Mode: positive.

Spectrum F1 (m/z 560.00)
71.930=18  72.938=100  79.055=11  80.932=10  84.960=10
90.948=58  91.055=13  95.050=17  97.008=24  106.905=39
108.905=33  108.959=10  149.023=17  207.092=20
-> Likely inorganic or metal-containing ion. This scan alone may not settle the call. Estimated probability 0.78. Observed at 20.4 min.

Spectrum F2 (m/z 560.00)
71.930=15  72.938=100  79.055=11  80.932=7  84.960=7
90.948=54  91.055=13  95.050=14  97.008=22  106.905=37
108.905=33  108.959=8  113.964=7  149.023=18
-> Likely inorganic or metal-containing ion. This scan alone may not settle the call. Estimated probability 0.78. Observed at 20.5 min.

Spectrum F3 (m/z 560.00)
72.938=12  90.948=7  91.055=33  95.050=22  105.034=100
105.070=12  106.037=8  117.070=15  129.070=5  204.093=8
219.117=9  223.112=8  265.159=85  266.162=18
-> Likely inorganic or metal-containing ion. This scan alone may not settle the call. Estimated probability 0.78. Observed at 19.9 min.

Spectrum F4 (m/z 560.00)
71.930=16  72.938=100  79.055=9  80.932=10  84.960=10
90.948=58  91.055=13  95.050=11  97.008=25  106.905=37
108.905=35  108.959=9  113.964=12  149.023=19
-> Likely inorganic or metal-containing ion. This scan alone may not settle the call. Estimated probability 0.78. Observed at 20.5 min.

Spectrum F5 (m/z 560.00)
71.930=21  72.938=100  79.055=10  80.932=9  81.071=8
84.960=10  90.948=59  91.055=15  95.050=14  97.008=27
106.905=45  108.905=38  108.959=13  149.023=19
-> Likely inorganic or metal-containing ion. This scan alone may not settle the call. Estimated probability 0.78. Observed at 20.4 min.

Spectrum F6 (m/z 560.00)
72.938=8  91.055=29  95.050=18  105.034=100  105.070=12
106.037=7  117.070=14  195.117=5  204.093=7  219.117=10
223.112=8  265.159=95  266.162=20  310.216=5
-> Likely inorganic or metal-containing ion. This scan alone may not settle the call. Estimated probability 0.78. Observed at 19.9 min.

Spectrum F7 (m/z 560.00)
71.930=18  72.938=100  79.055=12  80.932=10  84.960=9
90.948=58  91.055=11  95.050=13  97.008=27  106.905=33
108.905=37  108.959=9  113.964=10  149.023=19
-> Likely inorganic or metal-containing ion. This scan alone may not settle the call. Estimated probability 0.78. Observed at 20.5 min.

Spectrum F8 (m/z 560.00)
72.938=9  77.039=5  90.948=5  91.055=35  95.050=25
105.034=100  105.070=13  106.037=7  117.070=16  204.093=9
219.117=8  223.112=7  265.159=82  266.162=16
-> Likely inorganic or metal-containing ion. This scan alone may not settle the call. Estimated probability 0.78. Observed at 19.9 min.

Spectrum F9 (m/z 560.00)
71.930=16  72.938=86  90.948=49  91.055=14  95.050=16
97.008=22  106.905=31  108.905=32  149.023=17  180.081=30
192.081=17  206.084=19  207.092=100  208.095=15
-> Likely inorganic or metal-containing ion. This scan alone may not settle the call. Estimated probability 0.78. Observed at 20.2 min.

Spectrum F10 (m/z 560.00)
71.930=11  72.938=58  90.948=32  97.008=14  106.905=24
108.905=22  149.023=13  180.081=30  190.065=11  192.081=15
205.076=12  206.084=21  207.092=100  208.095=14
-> Likely inorganic or metal-containing ion. This scan alone may not settle the call. Estimated probability 0.78. Observed at 20.3 min.

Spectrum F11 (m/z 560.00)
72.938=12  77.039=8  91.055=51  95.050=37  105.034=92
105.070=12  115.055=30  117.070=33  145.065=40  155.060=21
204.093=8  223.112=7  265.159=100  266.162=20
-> Likely inorganic or metal-containing ion. This scan alone may not settle the call. Estimated probability 0.78. Observed at 20.1 min.

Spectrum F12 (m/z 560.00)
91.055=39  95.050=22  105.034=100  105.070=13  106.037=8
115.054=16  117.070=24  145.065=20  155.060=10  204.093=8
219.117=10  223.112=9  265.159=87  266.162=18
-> Likely inorganic or metal-containing ion. This scan alone may not settle the call. Estimated probability 0.78. Observed at 20.0 min.

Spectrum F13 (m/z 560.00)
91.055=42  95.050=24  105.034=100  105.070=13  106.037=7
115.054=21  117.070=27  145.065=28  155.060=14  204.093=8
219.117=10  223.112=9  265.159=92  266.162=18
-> Likely inorganic or metal-containing ion. This scan alone may not settle the call. Estimated probability 0.78. Observed at 20.1 min.

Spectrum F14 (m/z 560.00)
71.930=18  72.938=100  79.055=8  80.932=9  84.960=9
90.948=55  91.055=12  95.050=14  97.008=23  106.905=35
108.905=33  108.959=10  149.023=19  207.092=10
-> Likely inorganic or metal-containing ion. This scan alone may not settle the call. Estimated probability 0.78. Observed at 20.4 min.

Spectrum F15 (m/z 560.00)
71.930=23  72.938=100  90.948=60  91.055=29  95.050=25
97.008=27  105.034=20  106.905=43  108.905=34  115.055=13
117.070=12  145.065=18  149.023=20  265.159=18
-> Likely inorganic or metal-containing ion. This scan alone may not settle the call. Estimated probability 0.78. Observed at 20.2 min.

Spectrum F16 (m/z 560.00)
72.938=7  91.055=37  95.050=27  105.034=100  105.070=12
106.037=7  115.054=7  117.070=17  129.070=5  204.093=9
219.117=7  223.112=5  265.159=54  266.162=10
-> Likely inorganic or metal-containing ion. This scan alone may not settle the call. Estimated probability 0.78. Observed at 20.0 min.

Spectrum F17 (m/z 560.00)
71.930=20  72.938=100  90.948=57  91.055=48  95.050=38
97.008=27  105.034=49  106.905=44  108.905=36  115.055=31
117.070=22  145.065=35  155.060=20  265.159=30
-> Likely inorganic or metal-containing ion. This scan alone may not settle the call. Estimated probability 0.78. Observed at 20.1 min.

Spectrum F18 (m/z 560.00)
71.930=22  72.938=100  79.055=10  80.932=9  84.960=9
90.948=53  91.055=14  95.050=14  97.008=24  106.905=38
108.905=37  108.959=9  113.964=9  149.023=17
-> Likely inorganic or metal-containing ion. This scan alone may not settle the call. Estimated probability 0.78. Observed at 20.4 min.

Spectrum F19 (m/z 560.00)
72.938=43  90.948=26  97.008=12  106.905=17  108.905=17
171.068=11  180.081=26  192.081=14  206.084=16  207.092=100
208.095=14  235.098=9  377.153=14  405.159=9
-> Likely inorganic or metal-containing ion. This scan alone may not settle the call. Estimated probability 0.78. Observed at 20.3 min.

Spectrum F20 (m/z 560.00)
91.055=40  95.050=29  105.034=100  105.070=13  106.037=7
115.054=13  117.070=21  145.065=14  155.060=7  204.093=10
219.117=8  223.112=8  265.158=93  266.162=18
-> Likely inorganic or metal-containing ion. This scan alone may not settle the call. Estimated probability 0.78. Observed at 20.0 min.

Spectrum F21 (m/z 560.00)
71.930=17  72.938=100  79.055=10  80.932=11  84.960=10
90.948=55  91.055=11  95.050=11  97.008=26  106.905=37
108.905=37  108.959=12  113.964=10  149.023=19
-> Likely inorganic or metal-containing ion. This scan alone may not settle the call. Estimated probability 0.78. Observed at 20.4 min.

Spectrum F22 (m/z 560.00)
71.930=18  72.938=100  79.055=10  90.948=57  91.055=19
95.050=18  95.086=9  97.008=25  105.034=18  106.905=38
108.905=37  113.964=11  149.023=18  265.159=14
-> Likely inorganic or metal-containing ion. This scan alone may not settle the call. Estimated probability 0.78. Observed at 20.2 min.

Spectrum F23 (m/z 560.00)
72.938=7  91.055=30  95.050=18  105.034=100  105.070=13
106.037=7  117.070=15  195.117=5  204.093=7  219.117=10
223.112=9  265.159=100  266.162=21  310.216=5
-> Likely inorganic or metal-containing ion. This scan alone may not settle the call. Estimated probability 0.78. Observed at 20.0 min.

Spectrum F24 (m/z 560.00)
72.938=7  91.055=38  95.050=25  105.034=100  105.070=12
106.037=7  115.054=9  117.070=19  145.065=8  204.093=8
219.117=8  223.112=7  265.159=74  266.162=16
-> Likely inorganic or metal-containing ion. This scan alone may not settle the call. Estimated probability 0.78. Observed at 20.0 min.

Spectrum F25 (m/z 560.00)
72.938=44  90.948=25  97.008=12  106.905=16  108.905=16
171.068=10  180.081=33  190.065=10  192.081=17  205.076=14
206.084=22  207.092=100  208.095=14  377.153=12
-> Likely inorganic or metal-containing ion. This scan alone may not settle the call. Estimated probability 0.78. Observed at 20.2 min.

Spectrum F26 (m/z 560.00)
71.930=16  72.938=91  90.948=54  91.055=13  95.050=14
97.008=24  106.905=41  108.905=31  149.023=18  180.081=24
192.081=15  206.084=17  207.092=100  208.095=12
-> Likely inorganic or metal-containing ion. This scan alone may not settle the call. Estimated probability 0.78. Observed at 20.3 min.

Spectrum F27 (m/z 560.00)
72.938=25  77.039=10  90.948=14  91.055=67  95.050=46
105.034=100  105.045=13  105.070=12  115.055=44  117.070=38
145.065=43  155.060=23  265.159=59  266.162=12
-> Likely inorganic or metal-containing ion. This scan alone may not settle the call. Estimated probability 0.78. Observed at 20.1 min.

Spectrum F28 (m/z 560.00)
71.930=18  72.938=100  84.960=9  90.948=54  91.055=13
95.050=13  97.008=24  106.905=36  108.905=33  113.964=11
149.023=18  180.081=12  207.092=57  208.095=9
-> Likely inorganic or metal-containing ion. This scan alone may not settle the call. Estimated probability 0.78. Observed at 20.3 min.

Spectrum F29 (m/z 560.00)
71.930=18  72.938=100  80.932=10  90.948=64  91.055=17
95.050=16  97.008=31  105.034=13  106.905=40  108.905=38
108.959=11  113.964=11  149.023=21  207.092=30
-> Likely inorganic or metal-containing ion. This scan alone may not settle the call. Estimated probability 0.78. Observed at 20.2 min.

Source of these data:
Instrument: Q Exactive
Study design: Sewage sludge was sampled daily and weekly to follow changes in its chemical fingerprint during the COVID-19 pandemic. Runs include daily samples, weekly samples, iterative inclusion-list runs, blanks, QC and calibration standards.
Run type: standard
Project: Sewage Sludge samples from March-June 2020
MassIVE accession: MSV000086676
